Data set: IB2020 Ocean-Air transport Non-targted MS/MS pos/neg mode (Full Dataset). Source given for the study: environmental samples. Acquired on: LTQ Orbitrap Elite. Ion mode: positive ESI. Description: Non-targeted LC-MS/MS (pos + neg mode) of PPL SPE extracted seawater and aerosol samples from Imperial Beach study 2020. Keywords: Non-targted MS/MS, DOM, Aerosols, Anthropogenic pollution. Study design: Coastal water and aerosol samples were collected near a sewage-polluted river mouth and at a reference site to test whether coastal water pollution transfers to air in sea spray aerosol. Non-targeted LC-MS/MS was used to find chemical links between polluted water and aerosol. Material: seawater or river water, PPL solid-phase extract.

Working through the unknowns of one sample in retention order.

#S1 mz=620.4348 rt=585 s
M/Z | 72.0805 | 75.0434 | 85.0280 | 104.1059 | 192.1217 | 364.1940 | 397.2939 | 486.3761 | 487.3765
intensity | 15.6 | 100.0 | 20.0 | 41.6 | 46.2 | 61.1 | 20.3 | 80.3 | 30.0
assignment | - | C3H7O2+ | C4H5O2+ | - | C8H18NO4+ | C16H30NO8+ | - | C27H52NO6+ loss of C5H10O4 | -
Interpretation: Ion formula C32H62NO10+; adduct and structure open. This scan alone may not settle the call.

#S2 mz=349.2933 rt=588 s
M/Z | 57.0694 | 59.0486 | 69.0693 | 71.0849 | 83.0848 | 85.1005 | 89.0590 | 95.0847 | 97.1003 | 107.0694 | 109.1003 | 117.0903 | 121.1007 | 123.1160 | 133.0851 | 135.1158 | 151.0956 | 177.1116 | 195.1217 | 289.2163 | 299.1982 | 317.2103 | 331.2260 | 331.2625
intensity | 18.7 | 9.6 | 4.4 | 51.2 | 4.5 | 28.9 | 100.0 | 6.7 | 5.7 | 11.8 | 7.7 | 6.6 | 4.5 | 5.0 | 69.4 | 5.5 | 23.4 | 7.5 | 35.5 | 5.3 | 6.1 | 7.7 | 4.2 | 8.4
assignment | C4H9+ | C3H7O+ | C5H9+ | C5H11+ | C6H11+ | C6H13+ | - | C7H11+ | C7H13+ | C4H11O3+ | C8H13+ | C6H13O2+ | C9H13+ | C9H15+ | - | C10H15+ | C6H15O4+ loss of C13H26O | - | C8H19O5+ loss of C11H22 | - | - | - | - | -
Interpretation: Tentatively 2-[2-[2-(2-undecoxyethoxy)ethoxy]ethoxy]ethanol, CCCCCCCCCCCOCCOCCOCCOCCO or a related isomer (C19H40O5, [M+H]+). Class: Organooxygen compounds.
Structure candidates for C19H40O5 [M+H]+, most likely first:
2-[2-[2-(2-undecoxyethoxy)ethoxy]ethoxy]ethanol, CCCCCCCCCCCOCCOCCOCCOCCO, p=69%
other, p=31%

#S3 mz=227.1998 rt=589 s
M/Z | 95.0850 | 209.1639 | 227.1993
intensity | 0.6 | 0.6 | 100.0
assignment | C7H11+ loss of C7H16O2 | - | C14H27O2+ precursor
Interpretation: Best ion formula, uncertain: C14H27O2+. This scan alone may not settle the call.

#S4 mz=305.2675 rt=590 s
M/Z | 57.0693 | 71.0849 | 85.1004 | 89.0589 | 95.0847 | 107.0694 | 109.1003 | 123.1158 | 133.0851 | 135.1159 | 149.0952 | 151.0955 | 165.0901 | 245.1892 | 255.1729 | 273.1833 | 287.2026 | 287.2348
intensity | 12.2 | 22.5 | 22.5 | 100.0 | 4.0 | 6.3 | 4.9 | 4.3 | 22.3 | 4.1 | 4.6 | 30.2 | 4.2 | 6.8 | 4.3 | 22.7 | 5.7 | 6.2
assignment | C4H9+ | C5H11+ | C6H13+ | - | C7H11+ | C4H11O3+ loss of C13H26O | C8H13+ loss of C9H24O4 | C9H15+ loss of C8H22O4 | - | C10H15+ loss of C7H22O4 | - | C6H15O4+ loss of C11H22 | - | - | - | - | - | -
Interpretation: Tentatively 2-[2-(2-undecoxyethoxy)ethoxy]ethanol, CCCCCCCCCCCOCCOCCOCCO or a related isomer (C17H36O4, [M+H]+). Class: Organooxygen compounds.
Structure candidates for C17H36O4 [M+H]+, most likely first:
2-[2-(2-undecoxyethoxy)ethoxy]ethanol, CCCCCCCCCCCOCCOCCOCCO, p=42%
other, p=58%

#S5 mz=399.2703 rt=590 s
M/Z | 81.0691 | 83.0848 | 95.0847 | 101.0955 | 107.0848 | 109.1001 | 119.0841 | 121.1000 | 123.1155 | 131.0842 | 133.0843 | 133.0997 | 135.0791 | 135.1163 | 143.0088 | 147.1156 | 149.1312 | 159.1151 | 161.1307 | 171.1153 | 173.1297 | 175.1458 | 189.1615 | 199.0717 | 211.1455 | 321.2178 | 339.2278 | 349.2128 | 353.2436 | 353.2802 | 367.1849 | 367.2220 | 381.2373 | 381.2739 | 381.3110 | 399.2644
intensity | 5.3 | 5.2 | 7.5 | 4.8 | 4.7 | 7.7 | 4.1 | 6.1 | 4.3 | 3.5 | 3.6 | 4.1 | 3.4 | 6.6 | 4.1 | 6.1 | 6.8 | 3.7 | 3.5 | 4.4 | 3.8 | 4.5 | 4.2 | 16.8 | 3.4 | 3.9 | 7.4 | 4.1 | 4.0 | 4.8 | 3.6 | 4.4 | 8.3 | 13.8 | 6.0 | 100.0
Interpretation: Fragments with one fitting formula: 171.1153 C13H15+, 149.1312 C11H17+, 147.1156 C11H15+, 135.1163 C10H15+, 135.0791 C9H11O+, 131.0842 C10H11+, 121.1000 C9H13+, 109.1001 C8H13+, 107.0848 C8H11+, 101.0955 C6H13O+, 95.0847 C7H11+, 83.0848 C6H11+, 81.0691 C6H9+. No formula scored well. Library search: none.

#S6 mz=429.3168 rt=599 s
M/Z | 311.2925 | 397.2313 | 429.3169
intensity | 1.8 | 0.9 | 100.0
assignment | C20H39O2+ loss of C2H7NaO4 | - | C22H46NaO6+ precursor
Interpretation: [M+Na]+ of C22H46O6; probably Laureth-5, CCCCCCCCCCCCOCCOCCOCCOCCOCCO or a near isomer. Class: Organooxygen compounds. This ion alone may not settle the call.

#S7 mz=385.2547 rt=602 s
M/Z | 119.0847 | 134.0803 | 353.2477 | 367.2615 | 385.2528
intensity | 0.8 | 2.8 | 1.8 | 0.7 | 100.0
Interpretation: Best ion formula, uncertain: C19H38NaO6+. This ion alone may not settle the call.

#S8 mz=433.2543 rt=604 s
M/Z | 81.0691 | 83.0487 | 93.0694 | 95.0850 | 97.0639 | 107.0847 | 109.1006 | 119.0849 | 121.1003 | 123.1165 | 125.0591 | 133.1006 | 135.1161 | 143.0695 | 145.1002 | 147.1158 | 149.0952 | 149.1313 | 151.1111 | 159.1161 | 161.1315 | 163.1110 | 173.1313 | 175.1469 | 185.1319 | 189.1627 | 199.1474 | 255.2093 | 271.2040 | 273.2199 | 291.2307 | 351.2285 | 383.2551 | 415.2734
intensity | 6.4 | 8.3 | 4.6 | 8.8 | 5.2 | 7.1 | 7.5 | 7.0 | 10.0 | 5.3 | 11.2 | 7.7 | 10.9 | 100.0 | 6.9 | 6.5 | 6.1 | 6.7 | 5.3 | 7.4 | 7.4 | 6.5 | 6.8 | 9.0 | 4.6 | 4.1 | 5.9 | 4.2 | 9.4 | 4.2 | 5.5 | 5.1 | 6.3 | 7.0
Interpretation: Fragments with one fitting formula: 173.1313 C13H17+, 163.1110 C11H15O+, 161.1315 C12H17+, 159.1161 C12H15+, 151.1111 C10H15O+, 149.1313 C11H17+, 149.0952 C10H13O+, 147.1158 C11H15+, 145.1002 C11H13+, 143.0695 C7H11O3+, 135.1161 C10H15+, 133.1006 C10H13+, 125.0591 C7H9O2+, 121.1003 C9H13+, 119.0849 C9H11+, 109.1006 C8H13+, 107.0847 C8H11+, 97.0639 C6H9O+, 95.0850 C7H11+, 83.0487 C5H7O+, 81.0691 C6H9+. Candidate ion formulas, none certain: C23H38NaO6+ 0.11. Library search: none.

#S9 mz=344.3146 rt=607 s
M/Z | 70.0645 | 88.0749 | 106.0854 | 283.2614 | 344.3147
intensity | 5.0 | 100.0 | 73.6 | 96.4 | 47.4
assignment | C4H8N+ | C4H10NO+ | C4H12NO2+ | C18H35O2+ loss of C2H7NO | C20H42NO3+ precursor
Interpretation: Tentatively N,N-bis(2-hydroxyethyl)hexadecanamide, CCCCCCCCCCCCCCCC(=O)N(CCO)CCO or a related isomer (C20H41NO3, [M+H]+). Class: Fatty Acyls.
Structure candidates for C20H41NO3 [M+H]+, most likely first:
N,N-bis(2-hydroxyethyl)hexadecanamide, CCCCCCCCCCCCCCCC(=O)N(CCO)CCO, p=38%
2-(2-hydroxyethylamino)ethyl hexadecanoate, CCCCCCCCCCCCCCCC(=O)OCCNCCO (in silico), p=4%
other, p=58%

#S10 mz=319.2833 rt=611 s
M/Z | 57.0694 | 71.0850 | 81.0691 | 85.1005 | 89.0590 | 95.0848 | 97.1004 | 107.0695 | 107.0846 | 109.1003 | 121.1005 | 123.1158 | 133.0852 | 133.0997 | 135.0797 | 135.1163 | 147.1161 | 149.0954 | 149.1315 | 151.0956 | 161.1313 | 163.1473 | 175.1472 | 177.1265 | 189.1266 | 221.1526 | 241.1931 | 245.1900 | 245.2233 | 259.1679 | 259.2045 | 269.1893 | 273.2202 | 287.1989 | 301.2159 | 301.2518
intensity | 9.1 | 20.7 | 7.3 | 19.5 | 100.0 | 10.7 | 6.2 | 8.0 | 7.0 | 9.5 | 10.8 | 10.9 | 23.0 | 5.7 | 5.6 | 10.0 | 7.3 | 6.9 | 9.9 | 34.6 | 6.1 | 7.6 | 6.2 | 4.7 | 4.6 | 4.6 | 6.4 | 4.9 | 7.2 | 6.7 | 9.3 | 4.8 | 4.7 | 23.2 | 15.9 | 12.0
assignment | C4H9+ | C5H11+ | C6H9+ | C6H13+ | - | C7H11+ | C7H13+ | C4H11O3+ | C8H11+ | C8H13+ | C9H13+ loss of C9H26O4 | C9H15+ loss of C9H24O4 | - | C10H13+ loss of C8H26O4 | - | C10H15+ loss of C8H24O4 | C11H15+ loss of C7H24O4 | - | C11H17+ loss of C7H22O4 | C6H15O4+ loss of C12H24 | C12H17+ loss of C6H22O4 | C12H19+ loss of C6H20O4 | C13H19+ loss of C5H20O4 | - | - | - | - | - | - | - | - | - | - | - | - | -
Interpretation: Tentatively Triethylene Glycol Monododecyl Ether, CCCCCCCCCCCCOCCOCCOCCO or a related isomer (C18H38O4, [M+H]+). This scan alone may not settle the call.
Structure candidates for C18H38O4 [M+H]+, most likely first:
Triethylene Glycol Monododecyl Ether, CCCCCCCCCCCCOCCOCCOCCO, p=17%
2-[2-[2-(5-methylundecoxy)ethoxy]ethoxy]ethanol, CCCCCCC(C)CCCCOCCOCCOCCO, p=4%
other, p=79%

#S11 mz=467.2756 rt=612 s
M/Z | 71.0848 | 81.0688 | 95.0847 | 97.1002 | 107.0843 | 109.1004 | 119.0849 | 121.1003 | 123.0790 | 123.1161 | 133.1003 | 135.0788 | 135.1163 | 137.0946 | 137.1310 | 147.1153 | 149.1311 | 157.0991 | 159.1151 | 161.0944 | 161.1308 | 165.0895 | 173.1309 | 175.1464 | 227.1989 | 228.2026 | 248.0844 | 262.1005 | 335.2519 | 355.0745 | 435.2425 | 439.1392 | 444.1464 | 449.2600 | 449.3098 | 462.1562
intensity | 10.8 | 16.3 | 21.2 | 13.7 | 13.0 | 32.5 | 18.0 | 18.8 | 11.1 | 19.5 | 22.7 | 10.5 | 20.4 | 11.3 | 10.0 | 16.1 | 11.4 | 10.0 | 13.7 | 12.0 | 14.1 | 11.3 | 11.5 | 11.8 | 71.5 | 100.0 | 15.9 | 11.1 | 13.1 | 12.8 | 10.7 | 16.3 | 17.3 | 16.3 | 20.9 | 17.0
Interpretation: Fragments with one fitting formula: 173.1309 C13H17+, 149.1311 C11H17+, 135.1163 C10H15+, 133.1003 C10H13+, 123.1161 C9H15+, 121.1003 C9H13+, 119.0849 C9H11+, 109.1004 C8H13+, 97.1002 C7H13+, 95.0847 C7H11+, 71.0848 C5H11+. No formula scored well. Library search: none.

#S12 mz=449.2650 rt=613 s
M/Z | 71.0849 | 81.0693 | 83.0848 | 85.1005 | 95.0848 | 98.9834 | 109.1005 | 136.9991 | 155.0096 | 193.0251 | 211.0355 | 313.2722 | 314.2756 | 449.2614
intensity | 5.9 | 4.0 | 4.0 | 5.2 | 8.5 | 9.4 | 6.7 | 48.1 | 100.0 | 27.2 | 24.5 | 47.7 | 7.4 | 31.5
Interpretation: Fragments with one fitting formula: 109.1005 C8H13+, 95.0848 C7H11+, 85.1005 C6H13+, 71.0849 C5H11+. Candidate ion formulas, none certain: C22H42O7P+ 0.38. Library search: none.

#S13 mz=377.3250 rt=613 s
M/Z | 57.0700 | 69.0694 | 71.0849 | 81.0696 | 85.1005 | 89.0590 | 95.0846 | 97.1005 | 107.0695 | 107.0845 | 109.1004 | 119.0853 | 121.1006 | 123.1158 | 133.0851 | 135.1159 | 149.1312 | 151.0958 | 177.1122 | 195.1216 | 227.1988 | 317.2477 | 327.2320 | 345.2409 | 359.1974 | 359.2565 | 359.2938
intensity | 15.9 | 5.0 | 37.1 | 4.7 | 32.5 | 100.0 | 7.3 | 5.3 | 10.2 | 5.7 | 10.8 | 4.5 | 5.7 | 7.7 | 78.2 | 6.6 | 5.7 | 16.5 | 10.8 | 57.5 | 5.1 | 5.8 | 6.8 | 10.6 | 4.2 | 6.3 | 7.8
assignment | C4H9+ | C5H9+ | C5H11+ | C6H9+ | C6H13+ | - | C7H11+ | C7H13+ | C4H11O3+ | C8H11+ | C8H13+ | C9H11+ | C9H13+ | C9H15+ | - | C10H15+ | C11H17+ | C6H15O4+ | - | C8H19O5+ loss of C13H26 | - | - | - | - | - | - | -
Interpretation: Tentatively 2-[2-[2-(2-tridecoxyethoxy)ethoxy]ethoxy]ethanol, CCCCCCCCCCCCCOCCOCCOCCOCCO or a related isomer (C21H44O5, [M+H]+). Class: Organooxygen compounds.
Structure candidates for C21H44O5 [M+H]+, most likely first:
2-[2-[2-(2-tridecoxyethoxy)ethoxy]ethoxy]ethanol, CCCCCCCCCCCCCOCCOCCOCCOCCO, p=55%
other, p=45%

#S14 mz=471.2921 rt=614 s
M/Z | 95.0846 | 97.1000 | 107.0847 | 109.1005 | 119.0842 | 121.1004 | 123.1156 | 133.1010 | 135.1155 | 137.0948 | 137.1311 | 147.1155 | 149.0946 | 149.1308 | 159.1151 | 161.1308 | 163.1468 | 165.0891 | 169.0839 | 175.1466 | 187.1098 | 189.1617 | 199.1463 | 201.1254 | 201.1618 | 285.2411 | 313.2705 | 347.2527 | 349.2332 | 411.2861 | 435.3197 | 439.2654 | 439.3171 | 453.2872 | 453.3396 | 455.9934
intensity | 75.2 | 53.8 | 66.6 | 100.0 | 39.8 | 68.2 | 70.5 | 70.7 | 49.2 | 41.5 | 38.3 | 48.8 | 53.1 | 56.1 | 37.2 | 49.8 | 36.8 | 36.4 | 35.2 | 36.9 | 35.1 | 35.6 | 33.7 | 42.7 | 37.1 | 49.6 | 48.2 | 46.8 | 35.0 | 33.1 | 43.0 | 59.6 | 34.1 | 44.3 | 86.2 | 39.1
assignment | C7H11+ | C7H13+ | C8H11+ | C8H13+ | C9H11+ | C9H13+ | C9H15+ | C10H13+ | C10H15+ | C9H13O+ | C10H17+ | C11H15+ | C10H13O+ | C11H17+ | C12H15+ | C12H17+ | C12H19+ | C10H13O2+ | C9H13O3+ | C13H19+ | C13H15O+ | C14H21+ | C15H19+ | C14H17O+ | C15H21+ | C17H33O3+ loss of C6H11NaO5 | - | C20H36NaO3+ loss of C3H8O5 | C19H34NaO4+ loss of C4H10O4 | - | - | - | - | - | - | -
Interpretation: Best ion formula, uncertain: C23H44NaO8+. This ion alone may not settle the call.

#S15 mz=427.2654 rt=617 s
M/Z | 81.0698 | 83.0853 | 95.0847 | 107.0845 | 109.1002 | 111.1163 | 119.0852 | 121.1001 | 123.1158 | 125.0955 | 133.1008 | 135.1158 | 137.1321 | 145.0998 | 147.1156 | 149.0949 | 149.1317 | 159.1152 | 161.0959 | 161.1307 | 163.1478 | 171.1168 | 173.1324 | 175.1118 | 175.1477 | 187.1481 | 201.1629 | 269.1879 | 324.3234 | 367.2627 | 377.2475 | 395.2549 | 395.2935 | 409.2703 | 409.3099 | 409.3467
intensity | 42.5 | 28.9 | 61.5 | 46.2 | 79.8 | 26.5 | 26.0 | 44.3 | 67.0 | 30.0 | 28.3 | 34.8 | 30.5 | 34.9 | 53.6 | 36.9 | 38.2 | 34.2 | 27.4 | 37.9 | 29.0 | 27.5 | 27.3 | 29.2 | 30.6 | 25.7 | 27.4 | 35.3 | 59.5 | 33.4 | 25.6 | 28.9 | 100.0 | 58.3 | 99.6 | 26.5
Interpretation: Fragments with one fitting formula: 149.1317 C11H17+, 149.0949 C10H13O+, 147.1156 C11H15+, 145.0998 C11H13+, 135.1158 C10H15+, 125.0955 C8H13O+, 123.1158 C9H15+, 121.1001 C9H13+, 119.0852 C9H11+, 111.1163 C8H15+, 109.1002 C8H13+, 107.0845 C8H11+, 95.0847 C7H11+, 83.0853 C6H11+, 81.0698 C6H9+. No formula scored well. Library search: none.

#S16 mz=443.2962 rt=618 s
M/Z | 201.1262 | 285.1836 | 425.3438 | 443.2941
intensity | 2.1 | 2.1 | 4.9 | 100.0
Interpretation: Ion formula C22H44NaO7+; adduct and structure open. This ion alone may not settle the call.
